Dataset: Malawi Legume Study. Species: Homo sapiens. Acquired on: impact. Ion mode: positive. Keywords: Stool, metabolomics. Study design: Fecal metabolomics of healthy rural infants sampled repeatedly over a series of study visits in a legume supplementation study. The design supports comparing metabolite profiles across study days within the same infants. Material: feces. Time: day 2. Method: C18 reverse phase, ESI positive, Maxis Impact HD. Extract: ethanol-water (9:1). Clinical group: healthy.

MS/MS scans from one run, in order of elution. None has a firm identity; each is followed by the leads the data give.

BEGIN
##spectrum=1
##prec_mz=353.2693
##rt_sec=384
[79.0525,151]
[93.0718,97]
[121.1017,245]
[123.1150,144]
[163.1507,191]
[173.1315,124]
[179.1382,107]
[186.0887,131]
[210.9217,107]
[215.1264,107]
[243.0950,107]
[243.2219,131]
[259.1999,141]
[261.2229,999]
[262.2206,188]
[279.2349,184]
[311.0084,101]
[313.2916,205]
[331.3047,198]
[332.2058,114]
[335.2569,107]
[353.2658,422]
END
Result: Best ion formula, uncertain: C21H37O4+.

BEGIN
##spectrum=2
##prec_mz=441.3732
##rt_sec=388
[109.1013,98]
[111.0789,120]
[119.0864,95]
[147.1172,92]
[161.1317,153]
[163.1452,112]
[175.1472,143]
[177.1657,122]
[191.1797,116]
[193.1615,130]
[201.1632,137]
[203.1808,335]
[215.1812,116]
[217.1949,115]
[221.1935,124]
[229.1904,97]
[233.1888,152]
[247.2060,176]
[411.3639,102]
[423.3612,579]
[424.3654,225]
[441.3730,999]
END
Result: Composition C30H49O2+; not identified further. A better scan would help confirm this.
Peak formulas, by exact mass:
- m/z 109.1013 C8H13+
- m/z 147.1172 C11H15+
- m/z 161.1317 C12H17+
- m/z 175.1472 C13H19+
- m/z 191.1797 C14H23+
- m/z 201.1632 C15H21+
- m/z 217.1949 C16H25+
- m/z 233.1888 C16H25O+
- m/z 247.2060 C17H27O+
- m/z 423.3612 C30H47O+ (loss of H2O)
- m/z 441.3730 precursor

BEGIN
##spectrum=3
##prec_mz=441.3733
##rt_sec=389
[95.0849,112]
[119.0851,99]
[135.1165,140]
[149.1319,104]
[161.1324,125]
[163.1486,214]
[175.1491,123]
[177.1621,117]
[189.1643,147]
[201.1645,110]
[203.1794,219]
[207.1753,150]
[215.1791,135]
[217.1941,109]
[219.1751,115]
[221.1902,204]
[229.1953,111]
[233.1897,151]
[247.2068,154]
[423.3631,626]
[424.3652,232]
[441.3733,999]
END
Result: Composition C30H49O2+; not identified further.

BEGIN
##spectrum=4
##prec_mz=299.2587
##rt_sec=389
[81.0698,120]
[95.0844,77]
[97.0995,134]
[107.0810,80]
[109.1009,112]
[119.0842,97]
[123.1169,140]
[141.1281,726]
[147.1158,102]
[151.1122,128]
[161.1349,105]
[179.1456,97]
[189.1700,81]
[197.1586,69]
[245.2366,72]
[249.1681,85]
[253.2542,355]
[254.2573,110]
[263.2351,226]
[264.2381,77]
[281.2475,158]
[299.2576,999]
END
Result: Composition C18H35O3+; not identified further. A better scan would help confirm this.

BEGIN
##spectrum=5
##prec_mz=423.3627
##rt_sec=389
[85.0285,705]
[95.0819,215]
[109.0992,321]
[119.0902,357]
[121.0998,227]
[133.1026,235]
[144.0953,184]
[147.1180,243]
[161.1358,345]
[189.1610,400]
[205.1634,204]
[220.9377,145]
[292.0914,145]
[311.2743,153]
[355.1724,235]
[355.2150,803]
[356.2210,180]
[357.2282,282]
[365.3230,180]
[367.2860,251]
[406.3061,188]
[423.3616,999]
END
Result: Composition C30H47O+; not identified further. A better scan would help confirm this. Much of the strong signal is not assigned to this ion.

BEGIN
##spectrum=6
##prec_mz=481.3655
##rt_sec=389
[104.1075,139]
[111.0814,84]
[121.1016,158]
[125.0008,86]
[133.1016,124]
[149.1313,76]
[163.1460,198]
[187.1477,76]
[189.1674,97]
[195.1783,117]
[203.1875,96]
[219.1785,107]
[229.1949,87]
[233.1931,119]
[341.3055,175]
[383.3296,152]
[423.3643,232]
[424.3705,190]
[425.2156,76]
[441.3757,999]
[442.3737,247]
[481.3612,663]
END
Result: Composition C30H50NaO3+; not identified further. A better scan would help confirm this.

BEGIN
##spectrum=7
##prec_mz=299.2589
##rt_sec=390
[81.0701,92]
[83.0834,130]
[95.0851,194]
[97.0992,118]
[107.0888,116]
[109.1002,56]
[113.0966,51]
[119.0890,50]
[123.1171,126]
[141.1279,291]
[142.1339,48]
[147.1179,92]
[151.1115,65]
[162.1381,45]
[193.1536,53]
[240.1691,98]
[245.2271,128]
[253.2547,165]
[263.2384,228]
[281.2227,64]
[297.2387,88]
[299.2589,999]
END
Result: Composition C18H35O3+; not identified further. A better scan would help confirm this.

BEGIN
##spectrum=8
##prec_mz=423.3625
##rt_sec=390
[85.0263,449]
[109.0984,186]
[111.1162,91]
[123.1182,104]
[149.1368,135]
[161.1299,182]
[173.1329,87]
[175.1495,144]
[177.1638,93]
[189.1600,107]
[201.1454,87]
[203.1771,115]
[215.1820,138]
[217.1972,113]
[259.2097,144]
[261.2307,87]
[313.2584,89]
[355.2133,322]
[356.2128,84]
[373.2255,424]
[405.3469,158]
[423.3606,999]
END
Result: Best ion formula, uncertain: C30H47O+. Much of the strong signal is not assigned to this ion.

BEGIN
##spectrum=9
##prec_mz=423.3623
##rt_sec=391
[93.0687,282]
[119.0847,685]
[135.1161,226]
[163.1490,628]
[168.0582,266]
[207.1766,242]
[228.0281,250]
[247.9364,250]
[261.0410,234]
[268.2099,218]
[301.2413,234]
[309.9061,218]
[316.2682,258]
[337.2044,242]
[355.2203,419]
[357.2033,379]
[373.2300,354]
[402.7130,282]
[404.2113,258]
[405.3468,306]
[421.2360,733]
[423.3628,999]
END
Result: Best ion formula, uncertain: C30H47O+. A better scan would help confirm this. Much of the strong signal is not assigned to this ion.

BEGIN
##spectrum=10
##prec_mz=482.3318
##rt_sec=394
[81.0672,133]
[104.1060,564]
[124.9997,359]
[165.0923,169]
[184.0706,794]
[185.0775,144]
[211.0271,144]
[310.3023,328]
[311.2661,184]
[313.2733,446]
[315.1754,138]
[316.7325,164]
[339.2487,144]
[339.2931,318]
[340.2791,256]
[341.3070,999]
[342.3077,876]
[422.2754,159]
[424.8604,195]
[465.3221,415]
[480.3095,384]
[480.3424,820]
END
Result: Low-mass fragments fit 104.1060 C5H14NO+. Commonly read as 104.1060 (choline), though other structures fit.

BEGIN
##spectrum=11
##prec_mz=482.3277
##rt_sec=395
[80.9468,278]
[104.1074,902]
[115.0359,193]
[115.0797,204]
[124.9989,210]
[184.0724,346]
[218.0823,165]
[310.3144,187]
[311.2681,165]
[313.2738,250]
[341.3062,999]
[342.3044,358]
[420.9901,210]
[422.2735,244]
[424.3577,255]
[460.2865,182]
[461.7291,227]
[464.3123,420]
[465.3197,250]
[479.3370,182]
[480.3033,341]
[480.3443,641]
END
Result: Mass differences fit C2H8NO4P to 341.3062. Low-mass fragments fit 104.1074 C5H14NO+. Commonly read as 104.1074 (choline), though other structures fit.

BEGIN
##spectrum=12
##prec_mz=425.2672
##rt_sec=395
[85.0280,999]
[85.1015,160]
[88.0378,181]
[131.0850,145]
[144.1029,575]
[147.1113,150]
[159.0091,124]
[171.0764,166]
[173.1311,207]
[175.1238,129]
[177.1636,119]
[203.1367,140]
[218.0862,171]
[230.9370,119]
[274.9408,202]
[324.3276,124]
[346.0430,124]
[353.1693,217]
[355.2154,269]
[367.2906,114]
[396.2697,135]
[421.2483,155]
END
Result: Best ion formula, uncertain: C27H37O4+. A better scan would help confirm this. Much of the strong signal is not assigned to this ion.

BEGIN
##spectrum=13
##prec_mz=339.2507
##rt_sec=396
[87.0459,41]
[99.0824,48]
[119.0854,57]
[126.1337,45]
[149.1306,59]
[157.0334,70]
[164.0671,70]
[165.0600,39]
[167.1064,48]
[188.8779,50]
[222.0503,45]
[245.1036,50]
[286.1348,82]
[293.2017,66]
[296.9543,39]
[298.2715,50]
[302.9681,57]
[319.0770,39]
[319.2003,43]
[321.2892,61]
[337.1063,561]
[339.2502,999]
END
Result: Best ion formula, uncertain: C18H36NaO4+. A better scan would help confirm this.

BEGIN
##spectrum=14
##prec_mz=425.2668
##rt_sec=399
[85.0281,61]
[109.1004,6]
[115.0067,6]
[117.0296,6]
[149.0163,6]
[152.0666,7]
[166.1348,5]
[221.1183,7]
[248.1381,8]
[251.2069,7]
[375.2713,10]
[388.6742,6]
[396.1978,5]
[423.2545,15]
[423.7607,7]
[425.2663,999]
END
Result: Best ion formula, uncertain: C27H37O4+. A better scan would help confirm this.

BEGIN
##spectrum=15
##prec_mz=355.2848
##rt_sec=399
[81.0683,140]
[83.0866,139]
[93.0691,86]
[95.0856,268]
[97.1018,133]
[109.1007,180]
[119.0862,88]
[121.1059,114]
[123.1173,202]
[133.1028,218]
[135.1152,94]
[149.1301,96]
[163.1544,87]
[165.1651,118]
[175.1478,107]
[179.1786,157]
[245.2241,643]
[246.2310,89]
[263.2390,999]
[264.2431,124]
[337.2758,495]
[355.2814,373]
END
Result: Composition C21H39O4+; not identified further. A better scan would help confirm this.
